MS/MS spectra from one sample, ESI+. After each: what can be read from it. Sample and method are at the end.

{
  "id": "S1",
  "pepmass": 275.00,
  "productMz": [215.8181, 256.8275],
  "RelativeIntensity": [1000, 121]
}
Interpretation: Likely inorganic or metal-containing ion. A better scan would help confirm this. Estimated probability 0.78. Retention time: 1.2 min.

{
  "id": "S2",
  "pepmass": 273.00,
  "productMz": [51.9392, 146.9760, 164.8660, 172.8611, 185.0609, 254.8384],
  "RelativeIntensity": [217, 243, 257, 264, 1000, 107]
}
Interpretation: Likely inorganic or metal-containing ion. A better scan would help confirm this. Estimated probability 0.78. Retention time: 1.2 min.

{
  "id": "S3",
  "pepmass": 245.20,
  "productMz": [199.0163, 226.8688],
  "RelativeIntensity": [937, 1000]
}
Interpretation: Likely inorganic or metal-containing ion. A better scan would help confirm this. Estimated probability 0.78. Retention time: 1.2 min.

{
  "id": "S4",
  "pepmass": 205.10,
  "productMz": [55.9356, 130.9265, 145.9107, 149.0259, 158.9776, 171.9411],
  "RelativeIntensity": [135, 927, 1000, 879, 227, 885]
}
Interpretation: Likely inorganic or metal-containing ion. A better scan would help confirm this. Estimated probability 0.78. Retention time: 1.1 min.

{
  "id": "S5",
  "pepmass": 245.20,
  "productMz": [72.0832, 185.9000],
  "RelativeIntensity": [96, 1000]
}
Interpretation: Likely inorganic or metal-containing ion. A better scan would help confirm this. Estimated probability 0.78. Retention time: 1.2 min.

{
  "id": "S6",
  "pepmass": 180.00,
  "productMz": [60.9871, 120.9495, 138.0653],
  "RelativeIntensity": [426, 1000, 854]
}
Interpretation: Likely inorganic or metal-containing ion. A better scan would help confirm this. Estimated probability 0.78. Retention time: 1.1 min.

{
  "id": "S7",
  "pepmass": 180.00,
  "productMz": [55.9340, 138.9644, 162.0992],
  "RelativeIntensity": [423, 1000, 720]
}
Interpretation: Likely inorganic or metal-containing ion. A better scan would help confirm this. Estimated probability 0.78. Retention time: 1.2 min.

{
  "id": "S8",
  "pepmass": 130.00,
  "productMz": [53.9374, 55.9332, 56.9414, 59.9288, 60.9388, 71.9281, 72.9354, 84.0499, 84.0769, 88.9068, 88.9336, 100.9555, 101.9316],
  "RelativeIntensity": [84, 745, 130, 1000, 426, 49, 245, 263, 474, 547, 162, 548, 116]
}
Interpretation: Likely inorganic or metal-containing ion. Estimated probability 0.80. Retention time: 1.2 min.

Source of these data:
Acquired on: ABI Sciex 5600 TripleTOF
Study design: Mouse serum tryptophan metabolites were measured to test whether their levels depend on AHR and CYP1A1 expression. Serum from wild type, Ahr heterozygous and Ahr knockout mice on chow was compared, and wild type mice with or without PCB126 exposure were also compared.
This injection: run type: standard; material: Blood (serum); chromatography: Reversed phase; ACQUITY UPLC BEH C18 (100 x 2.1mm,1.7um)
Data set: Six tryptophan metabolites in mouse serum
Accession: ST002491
